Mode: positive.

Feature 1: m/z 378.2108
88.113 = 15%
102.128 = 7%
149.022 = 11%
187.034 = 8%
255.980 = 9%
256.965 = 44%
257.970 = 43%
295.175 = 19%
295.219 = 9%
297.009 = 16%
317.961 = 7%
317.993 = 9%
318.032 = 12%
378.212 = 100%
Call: Low-mass fragments fit 102.128 C6H16N+, 88.113 C5H14N+. It comes off at 1025 s.

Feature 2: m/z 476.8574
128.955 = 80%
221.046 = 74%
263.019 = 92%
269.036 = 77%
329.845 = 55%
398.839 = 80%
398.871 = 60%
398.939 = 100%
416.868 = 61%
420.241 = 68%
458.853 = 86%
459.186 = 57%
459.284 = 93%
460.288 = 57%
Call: Likely inorganic or metal-containing ion. It comes off at 970 s.

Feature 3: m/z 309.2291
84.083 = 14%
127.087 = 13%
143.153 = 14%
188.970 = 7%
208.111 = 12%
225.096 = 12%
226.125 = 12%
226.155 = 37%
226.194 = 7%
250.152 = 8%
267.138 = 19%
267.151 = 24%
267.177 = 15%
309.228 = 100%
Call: Low-mass fragments fit 127.087 C6H11N2O+. It comes off at 1127 s.

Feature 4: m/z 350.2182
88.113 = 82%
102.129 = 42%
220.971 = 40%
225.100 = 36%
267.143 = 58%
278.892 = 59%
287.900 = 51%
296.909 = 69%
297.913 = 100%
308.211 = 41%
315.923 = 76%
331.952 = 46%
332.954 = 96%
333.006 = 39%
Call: No confident match or formula. It comes off at 983 s.

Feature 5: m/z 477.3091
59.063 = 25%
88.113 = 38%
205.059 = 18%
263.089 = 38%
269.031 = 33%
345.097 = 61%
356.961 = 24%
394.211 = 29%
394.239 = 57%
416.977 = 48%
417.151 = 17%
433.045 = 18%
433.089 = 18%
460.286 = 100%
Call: Low-mass fragments fit 88.113 C5H14N+. It comes off at 1007 s.

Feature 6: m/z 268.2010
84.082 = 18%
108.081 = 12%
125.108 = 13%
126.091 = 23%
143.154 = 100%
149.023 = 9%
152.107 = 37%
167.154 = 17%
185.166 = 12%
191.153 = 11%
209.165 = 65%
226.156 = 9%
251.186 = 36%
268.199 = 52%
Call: Low-mass fragments fit 167.154 C10H19N2+, 143.154 C8H19N2+, 125.108 C7H13N2+, 108.081 C7H10N+, 84.082 C5H10N+. Commonly read as 84.082 (lysine or pipecolate immonium), though other structures fit. Candidate ion formulas, none certain: C14H26N3O2+ (score 0.10, explains 63%). It comes off at 1167 s.

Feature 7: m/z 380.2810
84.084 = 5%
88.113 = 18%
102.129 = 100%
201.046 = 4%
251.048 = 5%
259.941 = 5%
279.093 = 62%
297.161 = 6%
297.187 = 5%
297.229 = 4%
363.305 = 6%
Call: Low-mass fragments fit 102.129 C6H16N+, 88.113 C5H14N+. It comes off at 863 s.

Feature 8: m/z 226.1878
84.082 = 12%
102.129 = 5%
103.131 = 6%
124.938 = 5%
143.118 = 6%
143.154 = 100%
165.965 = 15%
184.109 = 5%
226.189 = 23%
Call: Low-mass fragments fit 143.154 C8H19N2+. It comes off at 987 s.

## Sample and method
Sample origin: Homo sapiens
Sample metadata: treatment: rest; method: reversed-phase LC-MS, positive mode, QTOF; material: plasma; clinical group: healthy control
Dataset: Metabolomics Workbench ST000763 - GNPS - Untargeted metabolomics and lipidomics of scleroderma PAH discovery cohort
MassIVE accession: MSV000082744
